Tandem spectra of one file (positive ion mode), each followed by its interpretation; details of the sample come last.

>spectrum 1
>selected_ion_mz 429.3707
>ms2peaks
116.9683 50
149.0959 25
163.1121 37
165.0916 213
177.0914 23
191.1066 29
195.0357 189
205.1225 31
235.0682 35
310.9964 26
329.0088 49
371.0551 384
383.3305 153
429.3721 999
Best ion formula, uncertain: C29H49O2+. This spectrum alone may not be enough to confirm it. Retention time: 12.6 min.

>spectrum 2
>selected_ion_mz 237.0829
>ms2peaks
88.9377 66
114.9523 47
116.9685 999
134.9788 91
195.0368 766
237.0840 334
Likely calcium adduct ion: CaC8H21O3S+. Retention time: 9.8 min.

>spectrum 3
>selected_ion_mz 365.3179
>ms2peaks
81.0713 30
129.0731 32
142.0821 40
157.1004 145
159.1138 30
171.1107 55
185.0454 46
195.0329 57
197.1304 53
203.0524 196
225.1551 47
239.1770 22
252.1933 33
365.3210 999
Formula: undetermined. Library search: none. Retention time: 10.0 min.

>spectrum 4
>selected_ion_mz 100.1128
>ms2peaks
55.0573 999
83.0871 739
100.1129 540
Composition C6H14N+; not identified further. Retention time: 11.3 min.

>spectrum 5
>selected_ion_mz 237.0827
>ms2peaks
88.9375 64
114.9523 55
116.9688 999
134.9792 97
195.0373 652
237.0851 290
Likely calcium adduct ion: CaC8H21O3S+. Retention time: 11.1 min.

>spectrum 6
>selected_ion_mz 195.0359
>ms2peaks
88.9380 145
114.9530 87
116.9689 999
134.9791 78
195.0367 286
Likely inorganic or metal-containing ion. Retention time: 11.3 min.

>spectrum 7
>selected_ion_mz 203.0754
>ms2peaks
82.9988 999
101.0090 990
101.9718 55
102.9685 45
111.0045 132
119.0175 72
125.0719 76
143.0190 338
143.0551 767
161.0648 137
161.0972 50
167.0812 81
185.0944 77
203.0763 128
Neutral losses: C2H2O to 161.0648, C2H4O2 to 143.0551. Formula: undetermined. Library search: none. Retention time: 18.2 min.

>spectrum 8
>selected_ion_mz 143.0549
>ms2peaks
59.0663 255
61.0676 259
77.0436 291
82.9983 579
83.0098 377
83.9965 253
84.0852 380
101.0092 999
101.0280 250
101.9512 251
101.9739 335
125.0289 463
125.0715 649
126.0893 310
Neutral losses: C3H6 to 101.0092. Formula: undetermined. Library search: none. Retention time: 18.3 min.

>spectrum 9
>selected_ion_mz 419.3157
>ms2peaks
57.0726 98
71.0866 154 <C5H11+>
85.1031 146
127.1483 146 <C9H19+>
149.0235 825 <C8H5O3+>
195.0346 311
237.0771 55
275.1653 162 <C17H23O3+>
299.0077 76
314.9879 515
358.9552 58
358.9986 61
384.3069 132
419.3132 999 <C26H43O4+ (precursor)>
Likely Diisononyl phthalate, CC(C)CCCCCCOC(=O)c1ccccc1C(=O)OCCCCCCC(C)C or a close isomer (C26H42O4, [M+H]+). Likely class: Benzene and substituted derivatives. Retention time: 11.6 min.
Candidates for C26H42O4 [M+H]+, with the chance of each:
  Diisononyl phthalate, CC(C)CCCCCCOC(=O)c1ccccc1C(=O)OCCCCCCC(C)C, p=0.31
  Bis(3,5,5-trimethylhexyl) phthalate, CC(CCOC(=O)c1ccccc1C(=O)OCCC(C)CC(C)(C)C)CC(C)(C)C, p=0.09
  Dinonyl phthalate, CCCCCCCCCOC(=O)c1ccccc1C(=O)OCCCCCCCCC, p=0.03
  not listed, p=0.57

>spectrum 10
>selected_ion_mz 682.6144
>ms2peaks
295.2244 49
296.2287 59
367.3354 999 <C27H43+>
369.3512 155 <C27H45+>
370.3552 199
371.3597 112
385.3476 90 <C27H45O+>
647.5710 79
665.4609 124
665.5789 210
682.6176 770 <C45H80NO3+ (precursor)>
Probably CE 18:2;O, C45H76O3, as [M+NH4]+. A better scan would help confirm this. Retention time: 9.5 min.

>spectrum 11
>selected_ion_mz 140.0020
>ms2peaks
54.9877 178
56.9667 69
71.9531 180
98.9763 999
Likely inorganic or metal-containing ion. Retention time: 18.2 min.

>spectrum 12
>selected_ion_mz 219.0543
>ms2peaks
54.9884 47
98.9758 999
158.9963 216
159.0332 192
Likely metal adduct ion. Retention time: 18.2 min.

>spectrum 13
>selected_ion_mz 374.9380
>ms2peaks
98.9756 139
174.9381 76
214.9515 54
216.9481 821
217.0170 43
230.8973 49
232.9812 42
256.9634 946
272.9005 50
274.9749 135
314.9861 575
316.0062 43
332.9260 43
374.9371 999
Likely inorganic or metal-containing ion. Retention time: 18.2 min.

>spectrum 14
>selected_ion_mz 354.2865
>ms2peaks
59.0534 80
87.0444 63 <C4H7O2+>
101.0985 35
103.0760 526 <C5H11O2+>
163.1332 81 <C8H19O3+>
175.1344 266 <C9H19O3+>
233.9909 46
291.2668 29
293.0236 29
294.0009 92
319.2567 46
336.3243 32
337.2360 32
354.2882 999 <C17H40NO6+ (precursor)>
Ion C17H40NO6+, likely [M+NH4]+ of C17H36O6; structure open. Retention time: 9.9 min.
Candidates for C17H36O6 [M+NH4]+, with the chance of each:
  CCCCOCCOCCOCOCCOCCOCCCC, p=0.36
  not listed, p=0.64

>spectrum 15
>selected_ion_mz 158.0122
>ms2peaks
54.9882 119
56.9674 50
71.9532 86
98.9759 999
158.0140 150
Likely inorganic or metal-containing ion. Retention time: 18.2 min.

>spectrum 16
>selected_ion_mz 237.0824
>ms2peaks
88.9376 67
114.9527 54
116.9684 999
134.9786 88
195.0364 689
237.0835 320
Likely calcium adduct ion: CaC8H21O3S+. Retention time: 11.7 min.

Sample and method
Organism: Homo sapiens
Study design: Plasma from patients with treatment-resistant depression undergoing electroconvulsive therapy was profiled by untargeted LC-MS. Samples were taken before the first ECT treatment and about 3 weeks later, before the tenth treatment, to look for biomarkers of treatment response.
Sample: material: blood plasma; method: QTOF positive mode; clinical group: treatment-resistant depression; treatment: electroconvulsive therapy; time: about 3 weeks, before tenth ECT
Project: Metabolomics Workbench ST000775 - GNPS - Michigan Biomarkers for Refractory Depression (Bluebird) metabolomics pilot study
